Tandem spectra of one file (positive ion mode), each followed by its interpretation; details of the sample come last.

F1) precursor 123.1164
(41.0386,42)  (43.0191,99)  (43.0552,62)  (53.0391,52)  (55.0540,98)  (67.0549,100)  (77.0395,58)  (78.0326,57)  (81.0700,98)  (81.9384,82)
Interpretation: Tentative composition C9H15+.

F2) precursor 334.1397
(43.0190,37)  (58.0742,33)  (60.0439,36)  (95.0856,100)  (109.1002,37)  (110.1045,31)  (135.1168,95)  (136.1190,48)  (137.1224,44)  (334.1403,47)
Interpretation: Low-mass fragments fit 135.1168 C10H15+, 95.0856 C7H11+, 60.0439 C2H6NO+. No formula scored well. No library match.

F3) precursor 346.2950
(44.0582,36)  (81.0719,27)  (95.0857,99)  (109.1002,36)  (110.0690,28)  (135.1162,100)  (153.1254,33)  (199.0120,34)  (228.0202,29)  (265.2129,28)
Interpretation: Tentative composition C19H40NO4+. Some main peaks are unassigned, so the spectrum may be mixed.

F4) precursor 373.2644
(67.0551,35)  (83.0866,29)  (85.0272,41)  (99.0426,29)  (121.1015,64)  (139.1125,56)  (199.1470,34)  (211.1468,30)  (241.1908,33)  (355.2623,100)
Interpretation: Low-mass fragments fit 121.1015 C9H13+. No formula scored well. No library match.

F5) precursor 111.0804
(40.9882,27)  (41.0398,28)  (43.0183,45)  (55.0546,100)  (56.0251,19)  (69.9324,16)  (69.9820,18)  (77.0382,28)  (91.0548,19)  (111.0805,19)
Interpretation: Tentative composition C7H11O+. This spectrum alone may not be enough to confirm it.
Peak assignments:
  111.0805 = C7H11O+ (precursor)
  77.0382 = C6H5+ loss of CH6O
  55.0546 = C4H7+ loss of C3H4O
  43.0183 = C2H3O+ loss of C5H8

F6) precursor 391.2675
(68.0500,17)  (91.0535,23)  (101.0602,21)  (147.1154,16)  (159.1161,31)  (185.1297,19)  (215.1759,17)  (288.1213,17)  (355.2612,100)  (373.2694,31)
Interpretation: Low-mass fragments fit 159.1161 C12H15+, 101.0602 C5H9O2+, 91.0535 C7H7+, 68.0500 C4H6N+. Often a marker: 91.0535 (benzyl or tropylium); isomers are possible. No formula scored well. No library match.

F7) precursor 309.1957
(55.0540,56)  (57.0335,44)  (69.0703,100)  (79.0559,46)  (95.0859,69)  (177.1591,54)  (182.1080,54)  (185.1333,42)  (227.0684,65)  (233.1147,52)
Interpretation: Low-mass fragments fit 95.0859 C7H11+, 69.0703 C5H9+, 57.0335 C3H5O+, 55.0540 C4H7+. No formula scored well. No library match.

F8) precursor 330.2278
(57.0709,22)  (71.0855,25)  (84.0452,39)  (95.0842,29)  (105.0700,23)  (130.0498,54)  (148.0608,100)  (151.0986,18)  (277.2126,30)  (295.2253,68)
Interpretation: [M+H]+ of C17H31NO5; a weak lead is glutamate dodecanoic acid, CCCCCCCCCCCC(=O)NC(CCC(=O)O)C(=O)O or something close to it. Likely class: Carboxylic acids and derivatives.
Peak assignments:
  151.0986 = C9H13NO+•
  148.0608 = C5H10NO4+ loss of C12H22O
  130.0498 = C5H8NO3+
  105.0700 = C8H9+
  84.0452 = C4H6NO+
  71.0855 = C5H11+
Ranked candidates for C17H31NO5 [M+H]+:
  0.43 glutamate dodecanoic acid, CCCCCCCCCCCC(=O)NC(CCC(=O)O)C(=O)O
  0.57 not listed

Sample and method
Sample origin: Homo sapiens
MS platform: 6545 Q-TOF LC/MS
Project: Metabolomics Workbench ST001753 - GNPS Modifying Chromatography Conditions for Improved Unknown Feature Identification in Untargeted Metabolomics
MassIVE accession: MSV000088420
